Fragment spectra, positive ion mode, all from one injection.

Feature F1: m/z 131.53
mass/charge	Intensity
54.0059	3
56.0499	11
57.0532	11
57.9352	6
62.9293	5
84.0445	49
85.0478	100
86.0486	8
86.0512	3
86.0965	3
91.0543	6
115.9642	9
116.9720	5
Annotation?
Not annotated. RT 445 s.

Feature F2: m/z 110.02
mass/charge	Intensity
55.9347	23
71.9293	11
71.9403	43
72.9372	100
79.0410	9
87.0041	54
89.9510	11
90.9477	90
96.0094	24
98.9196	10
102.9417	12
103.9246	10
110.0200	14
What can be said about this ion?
Likely inorganic or metal-containing ion. RT 445 s.

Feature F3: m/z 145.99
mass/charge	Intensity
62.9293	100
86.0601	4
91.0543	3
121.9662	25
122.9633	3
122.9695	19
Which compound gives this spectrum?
Likely inorganic or metal-containing ion. RT 446 s.

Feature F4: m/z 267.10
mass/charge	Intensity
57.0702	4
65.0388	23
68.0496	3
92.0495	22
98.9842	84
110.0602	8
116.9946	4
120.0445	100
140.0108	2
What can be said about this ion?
Fragments with one fitting formula: 110.0602 C6H8NO+, 92.0495 C6H6N+, 65.0388 C5H5+. RT 447 s.

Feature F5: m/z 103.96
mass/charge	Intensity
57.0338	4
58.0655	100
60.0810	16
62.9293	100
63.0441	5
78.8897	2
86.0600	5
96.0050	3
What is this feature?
Unknown. RT 448 s.

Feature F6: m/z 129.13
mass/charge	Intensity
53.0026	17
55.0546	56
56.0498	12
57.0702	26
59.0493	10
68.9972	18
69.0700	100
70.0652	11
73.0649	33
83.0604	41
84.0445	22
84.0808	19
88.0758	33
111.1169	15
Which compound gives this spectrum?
Unknown. RT 449 s.

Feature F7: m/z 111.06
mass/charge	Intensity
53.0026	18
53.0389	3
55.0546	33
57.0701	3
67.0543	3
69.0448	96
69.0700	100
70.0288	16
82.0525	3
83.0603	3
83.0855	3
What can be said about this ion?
No confident match or formula. RT 449 s.

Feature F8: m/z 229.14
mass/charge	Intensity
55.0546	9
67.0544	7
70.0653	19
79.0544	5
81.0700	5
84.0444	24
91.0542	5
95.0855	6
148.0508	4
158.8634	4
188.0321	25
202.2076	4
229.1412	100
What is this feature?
No annotation. RT 449 s.

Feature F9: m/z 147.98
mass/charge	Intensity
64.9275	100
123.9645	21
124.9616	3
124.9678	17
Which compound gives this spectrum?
Likely inorganic or metal-containing ion. RT 450 s.

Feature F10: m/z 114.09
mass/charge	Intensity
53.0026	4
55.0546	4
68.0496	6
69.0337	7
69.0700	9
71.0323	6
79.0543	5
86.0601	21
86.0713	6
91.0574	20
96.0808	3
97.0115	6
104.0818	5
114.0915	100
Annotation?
Fragments with one fitting formula: 96.0808 C6H10N+, 86.0713 C3H8N3+, 86.0601 C4H8NO+, 69.0700 C5H9+, 69.0337 C4H5O+, 68.0496 C4H6N+, 55.0546 C4H7+. RT 450 s.

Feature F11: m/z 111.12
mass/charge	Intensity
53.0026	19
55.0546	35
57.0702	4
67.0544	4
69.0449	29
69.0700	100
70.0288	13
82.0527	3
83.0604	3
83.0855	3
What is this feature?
Not annotated. RT 454 s.

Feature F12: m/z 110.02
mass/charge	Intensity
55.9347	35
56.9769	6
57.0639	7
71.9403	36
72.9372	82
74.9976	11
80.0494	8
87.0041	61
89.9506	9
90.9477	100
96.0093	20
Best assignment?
Likely inorganic or metal-containing ion. RT 456 s.

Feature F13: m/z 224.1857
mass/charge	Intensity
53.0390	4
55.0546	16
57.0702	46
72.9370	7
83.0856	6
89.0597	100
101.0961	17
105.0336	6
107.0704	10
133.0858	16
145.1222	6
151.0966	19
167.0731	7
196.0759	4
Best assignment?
Fragments with one fitting formula: 151.0966 C6H15O4+, 107.0704 C4H11O3+. RT 457 s.

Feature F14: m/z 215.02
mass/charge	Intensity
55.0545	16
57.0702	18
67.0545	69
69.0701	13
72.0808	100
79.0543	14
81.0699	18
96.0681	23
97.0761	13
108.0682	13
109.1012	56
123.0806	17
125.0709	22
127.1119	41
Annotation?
Fragments with one fitting formula: 79.0543 C6H7+, 67.0545 C5H7+, 55.0545 C4H7+. RT 458 s.

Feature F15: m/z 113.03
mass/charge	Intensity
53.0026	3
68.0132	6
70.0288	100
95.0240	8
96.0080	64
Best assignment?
Not annotated. RT 459 s.

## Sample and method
MS platform: Q Exactive
Method: MS/MS fragmentation, positive mode
Material: metabolite standard mixture 2 (amino acids, organic acids, sugars, lactones, carnitine, choline)
Run type: standard
Data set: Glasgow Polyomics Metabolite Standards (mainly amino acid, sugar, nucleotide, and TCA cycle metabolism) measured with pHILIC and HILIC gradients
Keywords: Metabolite Standards, Reference Compounds, Amino acids, Sugars, TCA cycle intermediates, pHILIC
Repository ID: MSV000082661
